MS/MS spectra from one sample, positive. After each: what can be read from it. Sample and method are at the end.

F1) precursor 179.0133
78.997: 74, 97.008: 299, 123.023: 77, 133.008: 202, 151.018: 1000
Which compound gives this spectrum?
Candidate ion formulas, none certain: C4H7N2O4S+, score 0.63. Top candidate: [M+H]+ of C4H6N2O4S. Assuming C4H7N2O4S+: assigned ions: 151.018 C3H7N2O3S+, 133.008 C3H5N2O2S+, 123.023 C2H7N2O2S+. Neutral losses: CO to 151.018, CH2O2 to 133.008. It comes off at 0.9 min.

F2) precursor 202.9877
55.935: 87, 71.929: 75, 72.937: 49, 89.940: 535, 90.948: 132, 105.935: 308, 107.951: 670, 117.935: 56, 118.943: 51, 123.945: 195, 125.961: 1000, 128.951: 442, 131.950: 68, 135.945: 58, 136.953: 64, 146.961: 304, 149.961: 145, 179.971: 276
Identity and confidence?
Reads as inorganic or metal-containing ion. Estimated probability 0.80. It comes off at 1.0 min.

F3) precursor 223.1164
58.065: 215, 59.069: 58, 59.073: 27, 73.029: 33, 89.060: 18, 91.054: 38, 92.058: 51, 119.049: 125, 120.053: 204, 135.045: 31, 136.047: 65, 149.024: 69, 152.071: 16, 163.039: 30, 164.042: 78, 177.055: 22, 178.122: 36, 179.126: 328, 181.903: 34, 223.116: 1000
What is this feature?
Ion formula C12H16NO3+; adduct and structure open. The selected precursor is its M+1 isotope peak. It comes off at 1.1 min.

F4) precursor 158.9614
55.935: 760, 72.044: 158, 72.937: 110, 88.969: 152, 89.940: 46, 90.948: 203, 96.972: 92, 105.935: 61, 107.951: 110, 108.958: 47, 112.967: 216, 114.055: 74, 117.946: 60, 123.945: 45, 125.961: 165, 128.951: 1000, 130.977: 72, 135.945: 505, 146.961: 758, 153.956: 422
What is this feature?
Reads as inorganic or metal-containing ion. Estimated probability 0.80. It comes off at 1.1 min.

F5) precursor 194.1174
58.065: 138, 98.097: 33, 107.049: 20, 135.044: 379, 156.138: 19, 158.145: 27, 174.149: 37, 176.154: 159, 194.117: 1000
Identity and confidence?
Tentative composition C11H16NO2+. Estimated probability 0.65. It comes off at 1.2 min.
Assigned peaks: m/z 58.065 C3H8N+ (loss of C8H8O2); m/z 98.097 C6H12N+ (loss of C5H4O2); m/z 107.049 C7H7O+ (loss of C4H9NO); m/z 135.044 C8H7O2+ (loss of C3H9N); m/z 194.117 C11H16NO2+ precursor
Ranked candidates for C11H16NO2 [M]+: (4-carboxyphenyl)methyl-trimethylazanium, C[N+](C)(C)Cc1ccc(C(=O)O)cc1 (0.23); other (0.77)

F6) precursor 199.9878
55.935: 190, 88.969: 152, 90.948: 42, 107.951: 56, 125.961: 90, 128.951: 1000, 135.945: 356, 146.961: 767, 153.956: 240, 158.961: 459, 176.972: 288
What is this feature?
Reads as inorganic or metal-containing ion. Estimated probability 0.80. It comes off at 1.2 min.

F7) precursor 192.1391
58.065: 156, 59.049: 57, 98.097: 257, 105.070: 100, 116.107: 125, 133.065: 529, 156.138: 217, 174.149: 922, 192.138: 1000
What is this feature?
Tentative composition C12H18NO+. A better scan would help confirm this. Estimated probability 0.85. It comes off at 1.3 min.
Assigned peaks: m/z 58.065 C3H8N+ (loss of C9H10O); m/z 59.049 C3H7O+ (loss of C9H11N); m/z 98.097 C6H12N+ (loss of C6H6O); m/z 105.070 C8H9+ (loss of C4H9NO); m/z 116.107 C6H14NO+ (loss of C6H4); m/z 133.065 C9H9O+ (loss of C3H9N); m/z 192.138 C12H18NO+ precursor
Ranked candidates for C12H18NO [M]+: (4-acetylphenyl)methyl-trimethylazanium, CC(=O)c1ccc(C[N+](C)(C)C)cc1 (0.38); trimethyl-(2-oxo-3-phenylpropyl)azanium, C[N+](C)(C)CC(=O)Cc1ccccc1 (0.04); trimethyl-(2-oxo-1-phenylpropyl)azanium, CC(=O)C(c1ccccc1)[N+](C)(C)C (0.04); other (0.54)

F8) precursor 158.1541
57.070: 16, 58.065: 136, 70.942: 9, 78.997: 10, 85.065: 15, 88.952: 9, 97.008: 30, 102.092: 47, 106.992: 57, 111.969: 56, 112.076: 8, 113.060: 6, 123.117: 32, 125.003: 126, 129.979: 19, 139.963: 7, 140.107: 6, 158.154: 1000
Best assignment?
Ion formula C9H20NO+; adduct and structure open. Another ion of the same compound would help confirm this. It comes off at 1.6 min.

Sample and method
Species named by the depositors: Cyanobacteria
MS platform: Q Exactive
Study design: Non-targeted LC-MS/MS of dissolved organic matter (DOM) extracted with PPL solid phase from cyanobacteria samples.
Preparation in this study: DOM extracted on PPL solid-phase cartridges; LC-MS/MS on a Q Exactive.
Extract: PPL solid phase extraction
Material: dissolved organic matter PPL extract
Title: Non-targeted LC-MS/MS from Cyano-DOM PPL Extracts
